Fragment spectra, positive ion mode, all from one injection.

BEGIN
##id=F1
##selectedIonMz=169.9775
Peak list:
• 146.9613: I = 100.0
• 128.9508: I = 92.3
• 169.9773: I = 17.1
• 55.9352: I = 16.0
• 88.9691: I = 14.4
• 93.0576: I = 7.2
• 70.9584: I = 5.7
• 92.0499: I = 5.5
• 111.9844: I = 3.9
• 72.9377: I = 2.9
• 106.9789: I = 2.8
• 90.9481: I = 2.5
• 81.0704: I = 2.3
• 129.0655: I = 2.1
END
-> Likely inorganic or metal-containing ion. Estimated probability 0.80. Observed at 5.6 min.

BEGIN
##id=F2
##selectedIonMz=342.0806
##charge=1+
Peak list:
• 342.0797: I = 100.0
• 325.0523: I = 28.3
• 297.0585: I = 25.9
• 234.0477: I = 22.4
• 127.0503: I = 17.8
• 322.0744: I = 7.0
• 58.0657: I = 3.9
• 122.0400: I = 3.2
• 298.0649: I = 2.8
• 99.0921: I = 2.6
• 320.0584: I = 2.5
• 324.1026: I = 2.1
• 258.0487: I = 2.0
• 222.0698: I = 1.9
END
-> The ion is C18H14ClFN3O+. A better scan would help confirm this. Observed at 5.5 min.

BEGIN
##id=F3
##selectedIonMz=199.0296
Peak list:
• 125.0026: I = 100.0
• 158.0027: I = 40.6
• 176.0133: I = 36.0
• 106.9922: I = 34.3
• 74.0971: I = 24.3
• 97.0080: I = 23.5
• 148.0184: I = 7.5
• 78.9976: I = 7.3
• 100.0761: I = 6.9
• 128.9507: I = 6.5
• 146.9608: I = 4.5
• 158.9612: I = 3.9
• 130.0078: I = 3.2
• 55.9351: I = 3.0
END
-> Unassigned. Observed at 5.5 min.

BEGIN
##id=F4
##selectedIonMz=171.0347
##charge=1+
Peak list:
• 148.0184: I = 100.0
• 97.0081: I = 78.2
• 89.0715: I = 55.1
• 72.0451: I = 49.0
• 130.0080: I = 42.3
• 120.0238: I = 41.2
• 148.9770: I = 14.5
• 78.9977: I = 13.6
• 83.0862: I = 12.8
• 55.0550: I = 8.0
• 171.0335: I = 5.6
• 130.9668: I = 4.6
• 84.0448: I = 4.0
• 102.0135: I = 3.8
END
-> Unassigned. Observed at 5.6 min.

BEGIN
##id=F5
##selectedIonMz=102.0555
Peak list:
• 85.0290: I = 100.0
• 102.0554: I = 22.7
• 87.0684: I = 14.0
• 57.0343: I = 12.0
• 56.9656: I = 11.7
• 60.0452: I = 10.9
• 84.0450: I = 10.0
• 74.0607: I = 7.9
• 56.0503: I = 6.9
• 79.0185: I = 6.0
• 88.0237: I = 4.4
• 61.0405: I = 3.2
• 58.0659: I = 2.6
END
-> C4H8NO2+; most likely C4H7NO2 as [M+H]+. No structure assigned. Estimated probability 0.75. Observed at 5.5 min.
Structure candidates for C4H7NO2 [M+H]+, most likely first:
- Acetoacetamide, CC(=O)CC(N)=O 0.27
- other 0.73
Fragment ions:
- m/z 56.0503 C3H6N+ loss of CH2O2
- m/z 57.0343 C3H5O+ loss of CH3NO
- m/z 60.0452 C2H6NO+ loss of C2H2O
- m/z 74.0607 C3H8NO+ loss of CO
- m/z 84.0450 C4H6NO+ loss of H2O
- m/z 85.0290 C4H5O2+ loss of NH3
- m/z 102.0554 C4H8NO2+ precursor

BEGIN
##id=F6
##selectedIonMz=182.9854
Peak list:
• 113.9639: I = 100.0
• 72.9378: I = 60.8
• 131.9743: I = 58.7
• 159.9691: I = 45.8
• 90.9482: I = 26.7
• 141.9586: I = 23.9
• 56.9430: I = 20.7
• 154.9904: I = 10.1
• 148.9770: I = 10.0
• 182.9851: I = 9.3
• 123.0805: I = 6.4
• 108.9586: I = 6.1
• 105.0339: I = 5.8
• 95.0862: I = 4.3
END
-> Likely inorganic or metal-containing ion. A better scan would help confirm this. Estimated probability 0.78. Observed at 5.5 min.

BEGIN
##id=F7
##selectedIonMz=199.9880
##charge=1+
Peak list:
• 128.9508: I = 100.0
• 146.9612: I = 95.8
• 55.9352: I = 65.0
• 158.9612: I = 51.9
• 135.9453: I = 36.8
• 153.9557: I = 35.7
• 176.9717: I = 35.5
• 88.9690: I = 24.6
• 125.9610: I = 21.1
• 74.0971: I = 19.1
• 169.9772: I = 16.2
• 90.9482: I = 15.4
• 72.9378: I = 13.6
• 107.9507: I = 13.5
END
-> Likely inorganic or metal-containing ion. Estimated probability 0.80. Observed at 5.5 min.

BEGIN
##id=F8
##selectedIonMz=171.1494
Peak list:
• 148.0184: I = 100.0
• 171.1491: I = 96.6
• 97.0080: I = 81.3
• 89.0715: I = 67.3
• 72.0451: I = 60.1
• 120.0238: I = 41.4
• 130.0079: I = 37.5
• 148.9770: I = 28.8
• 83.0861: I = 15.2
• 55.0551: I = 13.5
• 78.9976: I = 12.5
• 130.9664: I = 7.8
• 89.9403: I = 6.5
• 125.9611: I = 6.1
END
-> C9H19N2O+; most likely C9H18N2O as [M+H]+. No structure assigned. Much of the strong signal is not assigned to this ion. Observed at 5.5 min.

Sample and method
Organism or sample type: Homo sapiens
Study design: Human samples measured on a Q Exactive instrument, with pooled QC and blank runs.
This injection: method: Q Exactive
Title: data grenoble-08-06-2020-blabla
